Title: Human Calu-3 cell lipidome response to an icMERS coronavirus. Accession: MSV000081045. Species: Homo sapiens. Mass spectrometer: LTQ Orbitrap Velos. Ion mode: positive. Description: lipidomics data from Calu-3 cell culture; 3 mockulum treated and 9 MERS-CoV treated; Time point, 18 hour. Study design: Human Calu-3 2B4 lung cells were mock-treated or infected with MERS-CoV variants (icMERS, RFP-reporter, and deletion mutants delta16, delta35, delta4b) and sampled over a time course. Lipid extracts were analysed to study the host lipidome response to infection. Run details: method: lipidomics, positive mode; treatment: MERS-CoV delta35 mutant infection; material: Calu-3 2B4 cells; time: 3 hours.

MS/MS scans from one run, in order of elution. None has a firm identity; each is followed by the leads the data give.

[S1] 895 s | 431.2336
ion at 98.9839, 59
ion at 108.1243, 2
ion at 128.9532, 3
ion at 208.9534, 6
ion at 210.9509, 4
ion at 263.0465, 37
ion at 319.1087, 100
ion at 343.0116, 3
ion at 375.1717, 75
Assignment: Neutral losses: C4H8 to 375.1717. Formula candidates: C25H36O4P+ 0.41. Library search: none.

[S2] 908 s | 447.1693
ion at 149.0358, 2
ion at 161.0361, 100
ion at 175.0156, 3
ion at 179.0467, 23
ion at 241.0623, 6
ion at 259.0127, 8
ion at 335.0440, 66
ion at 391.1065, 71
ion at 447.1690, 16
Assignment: Neutral losses: C4H8 to 391.1065. Formula candidates: C20H33O7P2+ 0.15. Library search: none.

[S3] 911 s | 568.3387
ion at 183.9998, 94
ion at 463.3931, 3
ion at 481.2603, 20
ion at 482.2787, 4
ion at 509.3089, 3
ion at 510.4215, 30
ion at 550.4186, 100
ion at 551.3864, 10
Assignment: Ion formula probably C30H51NO7P+. This scan alone may not settle the call. Some main peaks are unassigned, so the spectrum may be mixed.

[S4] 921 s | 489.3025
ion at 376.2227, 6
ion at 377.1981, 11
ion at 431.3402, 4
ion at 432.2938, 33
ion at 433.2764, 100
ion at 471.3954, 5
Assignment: Ion formula probably C29H44O4P+. What was isolated is the M+2 isotope of that ion.

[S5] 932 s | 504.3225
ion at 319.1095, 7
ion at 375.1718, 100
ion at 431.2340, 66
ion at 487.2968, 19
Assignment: Ion formula probably C29H47NO4P+.
Possible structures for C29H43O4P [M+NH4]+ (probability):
  0.47 CC(C)(C)c1cc2c(c(C(C)(C)C)c1)OP(=O)(O)Oc1c(cc(C(C)(C)C)cc1C(C)(C)C)C2
  0.53 not listed
Annotated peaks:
  319.1095 C17H20O4P+
  375.1718 C21H28O4P+
  431.2340 C25H36O4P+
  487.2968 C29H44O4P+

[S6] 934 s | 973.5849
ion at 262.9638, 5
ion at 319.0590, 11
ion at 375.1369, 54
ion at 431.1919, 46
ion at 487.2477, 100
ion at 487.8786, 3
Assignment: Ion formula probably C58H87O8P2+. This scan alone may not settle the call.
Possible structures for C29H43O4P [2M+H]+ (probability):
  0.30 CC(C)(C)c1cc2c(c(C(C)(C)C)c1)OP(=O)(O)Oc1c(cc(C(C)(C)C)cc1C(C)(C)C)C2
  0.70 not listed
Annotated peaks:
  319.0590 C19H11O5+
  375.1369 C27H19O2+
  487.2477 C31H35O5+

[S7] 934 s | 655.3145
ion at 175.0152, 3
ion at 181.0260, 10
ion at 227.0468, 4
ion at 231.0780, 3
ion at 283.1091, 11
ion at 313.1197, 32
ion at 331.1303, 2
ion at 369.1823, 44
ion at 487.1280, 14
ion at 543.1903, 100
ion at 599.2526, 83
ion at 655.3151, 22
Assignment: Neutral losses: C4H8 to 599.2526. Formula candidates: C33H53O9P2+ 0.33. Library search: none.

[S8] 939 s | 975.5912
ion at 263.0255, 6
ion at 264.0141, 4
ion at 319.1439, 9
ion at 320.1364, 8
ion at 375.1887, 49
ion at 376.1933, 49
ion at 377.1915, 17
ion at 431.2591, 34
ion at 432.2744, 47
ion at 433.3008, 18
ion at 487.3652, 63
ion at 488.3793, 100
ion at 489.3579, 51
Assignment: Ion formula probably C58H87O8P2+. What was isolated is the M+2 isotope of that ion.

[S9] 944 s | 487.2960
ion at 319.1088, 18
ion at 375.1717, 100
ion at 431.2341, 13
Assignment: Tentatively CC(C)(C)c1cc2c(c(C(C)(C)C)c1)OP(=O)(O)Oc1c(cc(C(C)(C)C)cc1C(C)(C)C)C2 (C29H43O4P, [M+H]+). Likely class: Organic phosphoric acids and derivatives.
Possible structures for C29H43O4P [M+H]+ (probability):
  0.54 CC(C)(C)c1cc2c(c(C(C)(C)C)c1)OP(=O)(O)Oc1c(cc(C(C)(C)C)cc1C(C)(C)C)C2
  0.04 CC(C)(C)c1ccc2c(C(C)(C)C)c1Cc1c(C(C)(C)C)ccc(c1C(C)(C)C)OP(=O)(O)O2
  0.04 COP1(=O)Oc2c(cc(C(C)(C)C)cc2C(C)(C)C)-c2cc(C(C)(C)C)cc(C(C)(C)C)c2O1
  0.04 CC(C)(C)c1cc2c(c(C(C)(C)C)c1)Cc1c(cc(C(C)(C)C)cc1C(C)(C)C)OP(=O)(O)O2
  0.34 not listed
Annotated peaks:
  319.1088 C17H20O4P+
  375.1717 C21H28O4P+
  431.2341 C25H36O4P+

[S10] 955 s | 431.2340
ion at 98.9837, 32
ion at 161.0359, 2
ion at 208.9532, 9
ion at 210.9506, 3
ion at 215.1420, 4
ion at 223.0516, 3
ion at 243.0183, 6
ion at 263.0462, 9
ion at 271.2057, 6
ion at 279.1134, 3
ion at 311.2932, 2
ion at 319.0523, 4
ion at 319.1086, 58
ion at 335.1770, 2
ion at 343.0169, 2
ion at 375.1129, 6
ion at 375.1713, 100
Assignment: Neutral losses: C4H8 to 375.1713. Formula candidates: C25H36O4P+ 0.19. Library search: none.

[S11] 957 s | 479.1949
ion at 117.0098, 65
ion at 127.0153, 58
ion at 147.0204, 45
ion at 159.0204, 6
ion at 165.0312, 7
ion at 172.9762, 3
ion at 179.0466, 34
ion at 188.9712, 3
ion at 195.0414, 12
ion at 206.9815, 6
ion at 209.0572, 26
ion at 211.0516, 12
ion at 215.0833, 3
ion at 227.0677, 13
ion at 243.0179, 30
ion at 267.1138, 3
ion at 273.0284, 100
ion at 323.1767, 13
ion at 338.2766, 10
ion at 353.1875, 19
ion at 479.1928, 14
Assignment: Ion C21H37O8P2+, likely [M+H]+ of C21H36O8P2; structure open.
Possible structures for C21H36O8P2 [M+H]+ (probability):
  0.13 COP(=O)(OC)OCC1(CO)COP(Oc2ccc(C(C)(C)C)cc2C(C)(C)C)OC1 (in silico)
  0.87 not listed
Annotated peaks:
  127.0153 C2H8O4P+
  147.0204 C5H8O3P+
  159.0204 C6H8O3P+
  165.0312 C5H10O4P+
  179.0466 C6H12O4P+
  195.0414 C6H12O5P+
  206.9815 C2H9O7P2+
  209.0572 C7H14O5P+
  211.0516 C10H12O3P+
  243.0179 C6H13O6P2+
  273.0284 C7H15O7P2+
  323.1767 C18H28O3P+
  353.1875 C19H30O4P+
  479.1928 C21H37O8P2+ (precursor)

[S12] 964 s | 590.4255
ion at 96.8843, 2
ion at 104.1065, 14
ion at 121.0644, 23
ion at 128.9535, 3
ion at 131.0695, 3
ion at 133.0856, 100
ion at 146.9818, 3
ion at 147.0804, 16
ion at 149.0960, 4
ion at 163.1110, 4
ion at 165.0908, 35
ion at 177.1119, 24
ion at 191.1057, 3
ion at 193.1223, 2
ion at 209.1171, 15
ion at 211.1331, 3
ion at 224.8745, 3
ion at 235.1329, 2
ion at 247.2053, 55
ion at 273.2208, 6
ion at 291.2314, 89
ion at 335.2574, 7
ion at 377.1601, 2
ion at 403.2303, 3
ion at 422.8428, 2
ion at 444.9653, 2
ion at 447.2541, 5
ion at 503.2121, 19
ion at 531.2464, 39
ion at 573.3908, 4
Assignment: Tentatively CCCCCCCCCc1ccc(OCCOCCOCCOCCOCCOCCOCCOCCO)cc1 or a related isomer (C31H56O9, [M+NH4]+). Likely class: Phenol ethers.
Possible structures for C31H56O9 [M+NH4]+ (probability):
  0.40 CCCCCCCCCc1ccc(OCCOCCOCCOCCOCCOCCOCCOCCO)cc1
  0.08 CCCCCCC(C)(C)c1ccc(OCCOCCOCCOCCOCCOCCOCCOCCO)cc1
  0.04 CCCCC(CCCC)c1ccc(OCCOCCOCCOCCOCCOCCOCCOCCO)cc1
  0.04 CCC(C)CCC(CC)c1ccc(OCCOCCOCCOCCOCCOCCOCCOCCO)cc1
  0.44 not listed
Annotated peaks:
  121.0644 C8H9O+
  147.0804 C10H11O+
  149.0960 C10H13O+
  163.1110 C11H15O+
  165.0908 C10H13O2+
  209.1171 C12H17O3+
  247.2053 C17H27O+
  273.2208 C19H29O+
  291.2314 C19H31O2+

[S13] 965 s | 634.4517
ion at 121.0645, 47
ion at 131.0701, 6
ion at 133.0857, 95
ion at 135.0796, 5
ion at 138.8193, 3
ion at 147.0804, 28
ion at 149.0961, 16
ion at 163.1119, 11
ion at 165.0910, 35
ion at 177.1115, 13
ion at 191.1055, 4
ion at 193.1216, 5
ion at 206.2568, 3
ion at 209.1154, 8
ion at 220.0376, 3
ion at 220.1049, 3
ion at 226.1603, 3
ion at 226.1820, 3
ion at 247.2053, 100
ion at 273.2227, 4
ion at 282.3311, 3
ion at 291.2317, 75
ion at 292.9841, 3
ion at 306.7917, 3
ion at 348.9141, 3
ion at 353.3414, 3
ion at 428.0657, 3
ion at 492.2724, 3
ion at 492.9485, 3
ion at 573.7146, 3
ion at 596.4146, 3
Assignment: Tentatively Nonoxynol-9, CCCCCCCCCc1ccc(OCCOCCOCCOCCOCCOCCOCCOCCOCCO)cc1 (C33H60O10, [M+NH4]+). Likely class: Phenol ethers.
Possible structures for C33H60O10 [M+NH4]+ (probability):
  0.51 Nonoxynol-9, CCCCCCCCCc1ccc(OCCOCCOCCOCCOCCOCCOCCOCCOCCO)cc1
  0.07 CCC(C)CCC(CC)c1ccc(OCCOCCOCCOCCOCCOCCOCCOCCOCCO)cc1
  0.06 CCC(C)CC(C)(CC)c1ccc(OCCOCCOCCOCCOCCOCCOCCOCCOCCO)cc1
  0.05 CCCCCCC(C)(C)c1ccc(OCCOCCOCCOCCOCCOCCOCCOCCOCCO)cc1
  0.31 not listed
Annotated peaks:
  121.0645 C8H9O+
  131.0701 C6H11O3+
  133.0857 C6H13O3+
  135.0796 C9H11O+
  147.0804 C10H11O+
  149.0961 C10H13O+
  163.1119 C11H15O+
  165.0910 C10H13O2+
  177.1115 C8H17O4+
  191.1055 C12H15O2+
  193.1216 C12H17O2+
  247.2053 C17H27O+
  291.2317 C19H31O2+

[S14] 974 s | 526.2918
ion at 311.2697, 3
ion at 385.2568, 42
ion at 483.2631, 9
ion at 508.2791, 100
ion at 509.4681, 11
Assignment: Ion formula probably C27H45NO7P+. This scan alone may not settle the call.

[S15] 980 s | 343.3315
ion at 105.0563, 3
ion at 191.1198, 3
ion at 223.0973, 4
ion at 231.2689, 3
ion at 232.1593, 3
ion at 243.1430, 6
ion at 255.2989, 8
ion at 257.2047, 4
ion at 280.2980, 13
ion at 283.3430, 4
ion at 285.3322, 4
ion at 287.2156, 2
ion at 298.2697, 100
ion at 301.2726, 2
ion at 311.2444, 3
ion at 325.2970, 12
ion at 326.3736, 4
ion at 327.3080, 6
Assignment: Ion formula probably C20H43N2O2+. This scan alone may not settle the call. Some main peaks are unassigned, so the spectrum may be mixed.

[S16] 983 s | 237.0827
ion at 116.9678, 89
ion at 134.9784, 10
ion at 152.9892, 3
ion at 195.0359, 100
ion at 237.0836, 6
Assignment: Probably not a sample metabolite as such: calcium adduct ion, CaC8H21O3S+.
